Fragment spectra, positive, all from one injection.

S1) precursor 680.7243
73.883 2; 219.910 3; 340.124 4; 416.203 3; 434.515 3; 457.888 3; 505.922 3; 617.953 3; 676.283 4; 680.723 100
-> Reads as inorganic or metal-containing ion. (p = 0.65). CE 15.

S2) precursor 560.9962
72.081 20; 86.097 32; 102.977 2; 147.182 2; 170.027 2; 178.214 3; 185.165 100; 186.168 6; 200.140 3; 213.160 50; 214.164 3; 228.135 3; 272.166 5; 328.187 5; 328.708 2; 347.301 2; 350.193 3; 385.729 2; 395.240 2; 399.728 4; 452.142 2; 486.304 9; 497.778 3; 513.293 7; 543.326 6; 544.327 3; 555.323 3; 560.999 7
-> Fragments with one fitting formula: 86.097 C5H12N+, 72.081 C4H10N+. CE 20.

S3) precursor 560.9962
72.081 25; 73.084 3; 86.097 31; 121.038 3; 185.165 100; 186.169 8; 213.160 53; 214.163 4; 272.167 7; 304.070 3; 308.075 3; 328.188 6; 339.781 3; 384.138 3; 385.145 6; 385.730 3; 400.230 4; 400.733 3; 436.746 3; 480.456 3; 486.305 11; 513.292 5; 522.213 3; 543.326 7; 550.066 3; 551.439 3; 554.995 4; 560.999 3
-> Fragments with one fitting formula: 86.097 C5H12N+, 72.081 C4H10N+. CE 20.

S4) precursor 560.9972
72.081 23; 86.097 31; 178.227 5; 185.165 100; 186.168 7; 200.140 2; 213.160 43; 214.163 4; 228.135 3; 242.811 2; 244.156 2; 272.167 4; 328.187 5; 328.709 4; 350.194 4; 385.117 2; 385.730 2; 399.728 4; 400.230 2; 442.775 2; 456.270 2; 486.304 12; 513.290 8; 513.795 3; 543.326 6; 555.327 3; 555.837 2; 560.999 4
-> Fragments with one fitting formula: 86.097 C5H12N+, 72.081 C4H10N+. CE 20.

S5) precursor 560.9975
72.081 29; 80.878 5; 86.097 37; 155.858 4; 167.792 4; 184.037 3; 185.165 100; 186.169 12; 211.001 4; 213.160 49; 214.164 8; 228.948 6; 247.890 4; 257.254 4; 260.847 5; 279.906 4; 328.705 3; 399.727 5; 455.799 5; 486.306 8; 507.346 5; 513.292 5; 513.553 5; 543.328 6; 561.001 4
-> Fragments with one fitting formula: 86.097 C5H12N+, 72.081 C4H10N+. CE 20.

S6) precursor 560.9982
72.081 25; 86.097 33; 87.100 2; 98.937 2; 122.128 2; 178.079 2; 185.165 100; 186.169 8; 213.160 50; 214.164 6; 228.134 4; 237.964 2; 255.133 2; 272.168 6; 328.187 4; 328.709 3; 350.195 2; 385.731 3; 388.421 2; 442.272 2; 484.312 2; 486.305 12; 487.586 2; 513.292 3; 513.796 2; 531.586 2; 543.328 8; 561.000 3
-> Fragments with one fitting formula: 86.097 C5H12N+, 72.081 C4H10N+. CE 20.

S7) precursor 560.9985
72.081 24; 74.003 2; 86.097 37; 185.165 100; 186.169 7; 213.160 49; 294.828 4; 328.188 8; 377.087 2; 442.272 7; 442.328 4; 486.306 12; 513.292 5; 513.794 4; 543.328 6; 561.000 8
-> Fragments with one fitting formula: 86.097 C5H12N+, 72.081 C4H10N+. CE 20.

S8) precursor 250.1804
56.992 4; 58.065 100 "C3H8N+"; 70.995 3; 80.042 5; 93.037 4; 189.971 11; 194.125 6; 198.923 7; 199.026 8; 204.101 6; 204.138 5 "C13H18NO+ loss of C2H6O"; 207.982 11; 224.927 4; 226.926 7; 227.021 14; 227.095 15; 229.000 5; 231.102 4; 232.096 5; 232.132 5; 250.179 5 "C15H24NO2+ (precursor)"
-> Ion C15H24NO2+, likely [M+H]+ of C15H23NO2; structure open. (p = 0.83). CE 25.
Chance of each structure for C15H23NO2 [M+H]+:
- N,O-Desmethyltramadol, CN(C)CC1CCCCC1(O)c1cccc(O)c1, p=0.44
- COc1cccc(C2(O)CCCC2CN(C)C)c1, p=0.03
- not listed, p=0.53

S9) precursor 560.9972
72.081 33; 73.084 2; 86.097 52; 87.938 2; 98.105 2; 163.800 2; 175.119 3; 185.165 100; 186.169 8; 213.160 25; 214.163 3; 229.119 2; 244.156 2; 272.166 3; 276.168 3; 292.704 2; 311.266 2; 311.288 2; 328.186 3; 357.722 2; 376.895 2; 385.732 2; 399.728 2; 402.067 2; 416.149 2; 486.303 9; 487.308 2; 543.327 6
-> Fragments with one fitting formula: 86.097 C5H12N+, 72.081 C4H10N+. CE 25.

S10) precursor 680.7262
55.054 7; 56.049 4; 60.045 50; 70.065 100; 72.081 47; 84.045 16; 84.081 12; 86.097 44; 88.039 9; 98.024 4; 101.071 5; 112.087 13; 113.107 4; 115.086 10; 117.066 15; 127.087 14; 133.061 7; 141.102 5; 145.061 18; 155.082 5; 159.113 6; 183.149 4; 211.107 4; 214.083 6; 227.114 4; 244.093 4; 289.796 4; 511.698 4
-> Fragments with one fitting formula: 159.113 C7H15N2O2+, 145.061 C5H9N2O3+, 141.102 C7H13N2O+, 127.087 C6H11N2O+, 117.066 C4H9N2O2+, 115.086 C5H11N2O+, 112.087 C5H10N3+, 88.039 C3H6NO2+, 86.097 C5H12N+, 84.081 C5H10N+, 84.045 C4H6NO+, 72.081 C4H10N+, 70.065 C4H8N+, 60.045 C2H6NO+, 55.054 C4H7+. CE 80.

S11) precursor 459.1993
54.966 2; 106.065 2; 122.096 3; 124.076 3; 126.091 2; 145.057 1; 145.102 3; 159.117 4 "C12H15+"; 166.086 100 "C9H12NO2+"; 167.094 2; 177.127 2; 189.044 2; 207.054 3; 221.081 1; 265.112 3; 274.094 32 "C11H16NO7+"; 281.077 3; 283.085 2; 309.102 2; 314.813 1; 316.103 2; 334.115 2; 367.142 1; 371.069 2; 388.223 1; 399.178 2; 412.668 2; 418.341 2
-> Ion formula probably C20H31N2O10+. This scan alone may not settle the call. (p = 0.70). CE 40.

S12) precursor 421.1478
57.020 3; 71.086 8 "C5H11+"; 91.910 3; 117.085 10; 124.914 6; 128.910 3; 138.092 6; 149.023 12 "C8H5O3+"; 150.027 9; 162.010 6; 166.086 11; 178.200 4; 178.226 9; 180.102 36; 182.058 6; 245.115 100 "C13H18NaO3+"; 245.165 8; 284.979 4; 292.832 5; 379.908 5; 408.066 6
-> Ion C19H26NaO9+, likely [M+Na]+ of C19H26O9; structure open. This scan alone may not settle the call. (p = 0.70). CE 40.

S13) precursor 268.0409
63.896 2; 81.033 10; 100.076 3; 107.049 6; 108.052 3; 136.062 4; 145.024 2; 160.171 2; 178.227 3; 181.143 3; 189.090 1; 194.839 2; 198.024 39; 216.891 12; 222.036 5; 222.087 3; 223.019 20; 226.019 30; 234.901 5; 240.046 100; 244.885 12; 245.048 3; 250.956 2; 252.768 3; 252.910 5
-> Neutral losses: CO to 240.046, CH3NO to 223.019. Fragments with one fitting formula: 81.033 C5H5O+. CE 25.

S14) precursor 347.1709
81.070 4; 85.029 4 "C4H5O2+"; 93.070 14 "C7H9+"; 95.086 10 "C7H11+"; 107.086 25 "C8H11+"; 131.086 4; 135.117 100 "C10H15+"; 135.839 3; 137.133 3; 141.019 40 "C6H5O4+"; 153.128 78 "C10H17O+"; 159.029 5 "C6H7O5+"; 163.111 3; 165.128 3; 178.231 3; 189.091 5 "C12H13O2+"; 191.003 3; 203.207 3; 247.135 4; 265.143 4 "C15H21O4+ loss of CH6O4"; 273.079 3; 275.129 5 "C16H19O4+ loss of H8O4"; 279.092 5; 293.070 4; 293.138 4; 319.093 3; 320.072 3; 340.180 3
-> Ion C16H27O8+, likely [M+H]+ of C16H26O8; structure open. (p = 0.83). CE 25.

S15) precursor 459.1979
55.054 2; 83.085 2; 89.060 2; 106.065 7 "C7H8N+"; 107.073 2; 108.080 3; 115.024 2; 122.096 2; 124.076 4; 148.075 3; 166.086 100 "C9H12NO2+"; 167.094 3; 179.070 1; 186.222 1; 188.082 2; 230.205 2; 265.112 2; 272.730 1; 274.093 27 "C11H16NO7+"; 291.793 2; 301.906 2; 453.320 2
-> Ion formula probably C20H31N2O10+. This scan alone may not settle the call. (p = 0.70). CE 50.

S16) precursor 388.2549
56.965 2; 70.065 3; 83.086 2; 85.011 2; 85.028 6 "C4H5O2+"; 87.044 3; 89.060 100 "C4H9O2+"; 91.054 2; 114.066 2; 121.101 2; 133.086 23 "C6H13O3+"; 133.101 3; 140.017 9; 144.981 2; 145.101 2; 148.004 4; 166.033 7; 167.089 3; 182.027 5; 208.043 10; 213.091 6; 277.054 2; 294.808 2; 294.830 2; 305.117 3; 343.203 2; 347.129 8; 365.139 6
-> [M+NH4]+ of C16H34O9; best candidate, uncertain: Octaethylene glycol, OCCOCCOCCOCCOCCOCCOCCOCCO. This scan alone may not settle the call. (p = 0.62). CE 40.
Chance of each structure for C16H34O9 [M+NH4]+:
- Octaethylene glycol, OCCOCCOCCOCCOCCOCCOCCOCCO, p=0.62
- not listed, p=0.38

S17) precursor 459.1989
55.054 3; 61.040 2; 106.065 7 "C7H8N+"; 108.081 4; 117.070 2; 119.086 1; 122.096 3; 124.076 5 "C7H10NO+"; 126.092 2; 148.076 2; 159.117 7 "C12H15+"; 166.086 100 "C9H12NO2+"; 167.094 2; 177.128 8 "C12H17O+"; 178.226 3; 188.082 2; 274.094 33; 278.068 3; 281.077 2
-> Ion formula probably C20H31N2O10+. This scan alone may not settle the call. (p = 0.70). CE 50.

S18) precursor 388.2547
56.965 4; 81.070 4 "C6H9+"; 85.029 21 "C4H5O2+"; 87.044 6 "C4H7O2+"; 89.060 100 "C4H9O2+ from *CCOCCO"; 94.050 3; 95.997 4; 100.991 7; 119.002 9; 133.065 6 "C9H9O+"; 133.086 29 "C6H13O3+ from *CCOCCOCCO"; 140.055 4; 145.017 5; 163.028 32; 174.160 5; 189.044 23; 207.054 24; 213.055 62; 230.107 4; 238.815 4; 249.868 4; 327.130 5; 372.008 5
-> [M+NH4]+ of C16H34O9, probably Octaethylene glycol, OCCOCCOCCOCCOCCOCCOCCOCCO. (p = 0.83). CE 40.
Chance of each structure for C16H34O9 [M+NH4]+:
- Octaethylene glycol, OCCOCCOCCOCCOCCOCCOCCOCCO, p=0.83
- not listed, p=0.17

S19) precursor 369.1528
56.965 6; 59.903 4; 85.029 7 "C4H5O2+"; 93.070 7 "C7H9+"; 93.966 6; 95.085 9 "C7H11+"; 105.070 7 "C8H9+"; 107.086 10 "C8H11+"; 109.102 6 "C8H13+"; 119.086 8 "C9H11+"; 136.076 6; 147.044 7 "C9H7O2+"; 161.063 6; 163.000 12 "C6H4NaO4+"; 165.055 21 "C9H9O3+"; 175.148 7 "C13H19+"; 178.225 16; 193.086 11 "C11H13O3+"; 193.120 100 "C10H18NaO2+"; 199.022 26 "C6H8NaO6+"; 204.772 6; 217.032 9 "C6H10NaO7+"; 227.145 6; 227.815 6; 232.929 9; 274.906 7; 327.079 7; 369.153 12 "C16H26NaO8+ (precursor)"
-> Ion formula probably C16H26NaO8+. (p = 0.70). CE 40.

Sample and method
Species named by the depositors: Homo sapiens
Project: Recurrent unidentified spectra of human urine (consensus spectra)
